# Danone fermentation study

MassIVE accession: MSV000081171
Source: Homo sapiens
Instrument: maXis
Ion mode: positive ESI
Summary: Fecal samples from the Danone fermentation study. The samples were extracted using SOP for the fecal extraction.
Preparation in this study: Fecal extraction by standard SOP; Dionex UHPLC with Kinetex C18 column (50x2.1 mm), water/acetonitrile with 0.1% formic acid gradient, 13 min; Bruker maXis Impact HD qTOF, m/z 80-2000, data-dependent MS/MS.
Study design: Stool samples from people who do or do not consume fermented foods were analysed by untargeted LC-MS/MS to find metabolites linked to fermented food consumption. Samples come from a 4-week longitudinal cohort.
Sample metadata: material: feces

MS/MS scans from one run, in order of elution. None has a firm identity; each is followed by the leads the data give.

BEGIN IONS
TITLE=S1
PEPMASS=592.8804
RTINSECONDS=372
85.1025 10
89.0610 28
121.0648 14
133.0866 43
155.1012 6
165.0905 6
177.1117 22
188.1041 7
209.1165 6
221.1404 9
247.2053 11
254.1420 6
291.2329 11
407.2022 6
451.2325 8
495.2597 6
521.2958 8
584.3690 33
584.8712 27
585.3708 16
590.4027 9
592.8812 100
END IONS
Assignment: Small ions: 133.0866 C6H13O3+, 121.0648 C8H9O+. Often a marker: 133.0866 (polyethylene glycol unit); isomers are possible. No confident formula. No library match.

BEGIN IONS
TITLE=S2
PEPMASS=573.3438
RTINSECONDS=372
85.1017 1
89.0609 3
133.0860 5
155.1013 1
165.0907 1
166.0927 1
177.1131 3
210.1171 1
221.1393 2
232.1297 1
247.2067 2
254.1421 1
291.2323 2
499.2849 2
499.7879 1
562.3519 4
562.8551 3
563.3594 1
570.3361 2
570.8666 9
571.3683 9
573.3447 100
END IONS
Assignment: Small ions: 133.0860 C6H13O3+, 85.1017 C6H13+. Often a marker: 133.0860 (polyethylene glycol unit); isomers are possible. No confident formula. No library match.

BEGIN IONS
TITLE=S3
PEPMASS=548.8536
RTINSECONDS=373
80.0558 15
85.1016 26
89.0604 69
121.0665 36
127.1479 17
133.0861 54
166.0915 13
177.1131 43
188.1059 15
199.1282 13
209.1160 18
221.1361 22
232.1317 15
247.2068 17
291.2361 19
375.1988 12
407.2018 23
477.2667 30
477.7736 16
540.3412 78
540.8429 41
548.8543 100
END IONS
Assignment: Small ions: 133.0861 C6H13O3+, 127.1479 C9H19+, 89.0604 C4H9O2+, 85.1016 C6H13+. Often a marker: 133.0861 (polyethylene glycol unit), 89.0604 (polyethylene glycol unit); isomers are possible. No confident formula. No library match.

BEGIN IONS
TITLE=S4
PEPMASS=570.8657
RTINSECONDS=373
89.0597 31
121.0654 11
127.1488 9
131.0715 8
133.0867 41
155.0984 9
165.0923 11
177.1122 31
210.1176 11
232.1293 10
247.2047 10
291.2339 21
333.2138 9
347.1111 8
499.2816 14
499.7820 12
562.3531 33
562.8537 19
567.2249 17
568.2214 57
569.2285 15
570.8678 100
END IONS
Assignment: Small ions: 127.1488 C9H19+, 121.0654 C8H9O+, 89.0597 C4H9O2+. Often a marker: 89.0597 (polyethylene glycol unit); isomers are possible. No confident formula. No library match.

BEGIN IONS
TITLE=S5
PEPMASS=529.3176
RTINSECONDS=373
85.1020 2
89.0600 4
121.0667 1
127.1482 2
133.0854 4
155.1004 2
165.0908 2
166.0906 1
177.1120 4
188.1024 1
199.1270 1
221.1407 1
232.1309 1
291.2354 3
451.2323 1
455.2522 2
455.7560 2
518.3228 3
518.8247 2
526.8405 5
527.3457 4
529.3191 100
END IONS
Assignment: Small ions: 127.1482 C9H19+, 89.0600 C4H9O2+, 85.1020 C6H13+. Often a marker: 89.0600 (polyethylene glycol unit); isomers are possible. No confident formula. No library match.

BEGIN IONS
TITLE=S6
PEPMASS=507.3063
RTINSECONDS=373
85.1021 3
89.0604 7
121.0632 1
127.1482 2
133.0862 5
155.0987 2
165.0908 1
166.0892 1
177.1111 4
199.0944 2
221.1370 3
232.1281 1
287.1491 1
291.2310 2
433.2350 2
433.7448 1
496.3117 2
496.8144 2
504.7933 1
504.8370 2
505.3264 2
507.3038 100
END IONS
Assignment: Small ions: 133.0862 C6H13O3+, 127.1482 C9H19+, 89.0604 C4H9O2+. Often a marker: 133.0862 (polyethylene glycol unit), 89.0604 (polyethylene glycol unit); isomers are possible. No confident formula. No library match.

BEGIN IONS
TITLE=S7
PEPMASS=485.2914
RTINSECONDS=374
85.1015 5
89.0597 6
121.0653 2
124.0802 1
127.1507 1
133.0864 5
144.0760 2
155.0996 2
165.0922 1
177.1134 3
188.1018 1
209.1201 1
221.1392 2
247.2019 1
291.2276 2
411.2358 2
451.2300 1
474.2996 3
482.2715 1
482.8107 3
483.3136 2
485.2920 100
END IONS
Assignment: Small ions: 144.0760 C5H10N3O2+, 133.0864 C6H13O3+, 121.0653 C8H9O+, 89.0597 C4H9O2+, 85.1015 C6H13+. Often a marker: 133.0864 (polyethylene glycol unit), 89.0597 (polyethylene glycol unit); isomers are possible. No confident formula. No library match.

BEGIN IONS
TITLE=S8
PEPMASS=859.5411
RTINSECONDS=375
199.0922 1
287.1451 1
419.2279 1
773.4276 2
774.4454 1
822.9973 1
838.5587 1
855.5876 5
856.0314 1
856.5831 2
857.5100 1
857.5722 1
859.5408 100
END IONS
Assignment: Ion formula probably C43H80NaO15+. A better scan would help confirm this.

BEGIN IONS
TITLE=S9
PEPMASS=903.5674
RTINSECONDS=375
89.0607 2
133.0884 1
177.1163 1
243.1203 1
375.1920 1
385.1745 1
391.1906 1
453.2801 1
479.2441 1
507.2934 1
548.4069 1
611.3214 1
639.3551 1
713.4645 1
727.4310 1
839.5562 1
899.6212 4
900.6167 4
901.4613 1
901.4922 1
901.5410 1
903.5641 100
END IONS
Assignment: Ion formula probably C45H84NaO16+. This ion alone may not settle the call.

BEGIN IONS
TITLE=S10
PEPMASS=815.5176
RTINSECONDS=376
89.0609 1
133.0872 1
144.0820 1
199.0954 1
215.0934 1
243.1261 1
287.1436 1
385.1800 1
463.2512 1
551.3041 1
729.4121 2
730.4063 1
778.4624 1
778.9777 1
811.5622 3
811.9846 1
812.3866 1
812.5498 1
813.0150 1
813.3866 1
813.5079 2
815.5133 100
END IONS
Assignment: Ion formula probably C41H76NaO14+. This ion alone may not settle the call.

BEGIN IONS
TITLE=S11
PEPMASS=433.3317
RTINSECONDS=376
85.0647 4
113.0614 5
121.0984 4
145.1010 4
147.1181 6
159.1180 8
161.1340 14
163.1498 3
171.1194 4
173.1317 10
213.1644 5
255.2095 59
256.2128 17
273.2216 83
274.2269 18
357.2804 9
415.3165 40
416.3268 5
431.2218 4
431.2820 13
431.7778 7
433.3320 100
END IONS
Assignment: The ion is C27H45O4+. A better scan would help confirm this.
Chance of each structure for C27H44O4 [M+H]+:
- 0.13 CC1COC(C2(O)OC3CC4C5CCC6CC(O)CCC6(C)C5CCC4(C)C3C2C)C1
- 0.10 CC1COC2(OC3CC4C5CCC6CC(O)CCC6(C)C5CCC4(C)C3C2C)C1CO
- 0.04 Barbourgenin, CC1C2C(CC3C4CCC5CC(O)CCC5(C)C4CCC32C)OC12CCC(CO)CO2
- 0.04 CC1COC2(OC3CC4C5CCC6CC(O)CCC6(C)C5CCC4(C)C3C2C)C(O)C1
- 0.69 none of these
Fragment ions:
- 433.3320: precursor
- 357.2804: C24H37O2+ (loss of C3H8O2)
- 273.2216: C19H29O+
- 255.2095: C19H27+
- 213.1644: C16H21+
- 173.1317: C13H17+
- 145.1010: C11H13+
- 85.0647: C5H9O+

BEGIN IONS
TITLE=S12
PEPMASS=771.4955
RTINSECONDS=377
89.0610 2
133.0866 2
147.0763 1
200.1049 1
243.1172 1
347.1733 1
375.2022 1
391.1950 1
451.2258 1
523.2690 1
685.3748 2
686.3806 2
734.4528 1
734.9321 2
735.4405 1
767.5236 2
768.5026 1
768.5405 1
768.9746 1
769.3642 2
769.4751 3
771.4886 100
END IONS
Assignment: Small ions: 147.0763 C5H11N2O3+, 133.0866 C6H13O3+. Often a marker: 133.0866 (polyethylene glycol unit); isomers are possible. No confident formula. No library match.

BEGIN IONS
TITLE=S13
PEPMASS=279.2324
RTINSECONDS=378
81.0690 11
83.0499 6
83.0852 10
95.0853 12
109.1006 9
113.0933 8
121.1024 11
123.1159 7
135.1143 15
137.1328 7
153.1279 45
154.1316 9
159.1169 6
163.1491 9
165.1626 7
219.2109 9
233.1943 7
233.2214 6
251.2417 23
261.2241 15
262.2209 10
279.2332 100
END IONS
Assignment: The ion is C18H31O2+. A better scan would help confirm this.

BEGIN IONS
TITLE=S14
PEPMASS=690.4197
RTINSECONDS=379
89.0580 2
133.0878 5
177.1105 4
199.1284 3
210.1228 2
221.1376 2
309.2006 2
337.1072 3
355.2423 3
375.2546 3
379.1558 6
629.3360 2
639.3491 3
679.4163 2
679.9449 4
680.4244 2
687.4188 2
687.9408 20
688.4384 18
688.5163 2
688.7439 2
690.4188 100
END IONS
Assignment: No confident formula. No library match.

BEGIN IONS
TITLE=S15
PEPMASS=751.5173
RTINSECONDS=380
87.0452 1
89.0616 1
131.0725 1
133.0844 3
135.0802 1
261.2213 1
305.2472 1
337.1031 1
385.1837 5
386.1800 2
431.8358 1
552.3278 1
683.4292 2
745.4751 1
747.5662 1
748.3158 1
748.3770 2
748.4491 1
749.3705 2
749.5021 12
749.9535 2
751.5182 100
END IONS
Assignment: Ion formula probably C37H76NaO13+. This ion alone may not settle the call.

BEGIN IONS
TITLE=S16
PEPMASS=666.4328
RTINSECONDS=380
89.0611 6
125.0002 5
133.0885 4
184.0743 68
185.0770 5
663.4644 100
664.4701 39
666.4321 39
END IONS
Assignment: The ion is C33H65NO10P+. A better scan would help confirm this. Some main peaks are unassigned, so the spectrum may be mixed.

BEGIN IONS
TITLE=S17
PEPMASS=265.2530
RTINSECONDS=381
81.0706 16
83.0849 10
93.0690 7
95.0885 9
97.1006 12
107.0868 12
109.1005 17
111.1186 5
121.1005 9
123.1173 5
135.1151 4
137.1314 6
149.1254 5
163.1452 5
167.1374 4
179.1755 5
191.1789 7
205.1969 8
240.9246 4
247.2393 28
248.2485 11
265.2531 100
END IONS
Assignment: The ion is C18H33O+.

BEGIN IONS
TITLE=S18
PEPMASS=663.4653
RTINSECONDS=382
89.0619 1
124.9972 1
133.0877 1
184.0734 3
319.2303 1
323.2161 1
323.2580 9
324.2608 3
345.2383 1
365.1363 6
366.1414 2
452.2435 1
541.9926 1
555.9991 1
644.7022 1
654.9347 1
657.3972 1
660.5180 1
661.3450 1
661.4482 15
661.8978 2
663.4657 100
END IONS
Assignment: Ion formula probably C33H68NaO11+. This ion alone may not settle the call.

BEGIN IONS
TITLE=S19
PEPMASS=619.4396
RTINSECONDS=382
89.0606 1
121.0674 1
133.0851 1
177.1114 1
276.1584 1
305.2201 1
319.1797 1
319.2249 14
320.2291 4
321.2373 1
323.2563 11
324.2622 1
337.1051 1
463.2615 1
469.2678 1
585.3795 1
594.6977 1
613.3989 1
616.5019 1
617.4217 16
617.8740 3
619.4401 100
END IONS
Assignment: Ion C31H64NaO10+, likely [M+Na]+ of C31H64O10; structure open. This ion alone may not settle the call.
Fragment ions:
- 619.4401: precursor
- 177.1114: C8H17O4+
- 133.0851: C6H13O3+

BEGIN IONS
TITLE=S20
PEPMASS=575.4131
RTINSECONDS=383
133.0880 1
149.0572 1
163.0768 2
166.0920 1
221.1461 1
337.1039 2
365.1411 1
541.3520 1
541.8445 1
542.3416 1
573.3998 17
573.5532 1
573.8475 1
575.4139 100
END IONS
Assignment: The ion is C29H60NaO9+. This ion alone may not settle the call.

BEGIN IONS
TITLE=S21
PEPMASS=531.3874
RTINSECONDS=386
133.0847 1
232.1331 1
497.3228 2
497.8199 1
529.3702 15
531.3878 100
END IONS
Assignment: Ion formula probably C27H56NaO8+. This ion alone may not settle the call.

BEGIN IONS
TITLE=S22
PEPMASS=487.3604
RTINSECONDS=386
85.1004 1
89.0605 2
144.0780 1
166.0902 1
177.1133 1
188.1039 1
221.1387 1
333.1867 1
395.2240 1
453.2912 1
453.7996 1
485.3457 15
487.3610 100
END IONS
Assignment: Ion formula probably C25H52NaO7+. This ion alone may not settle the call.
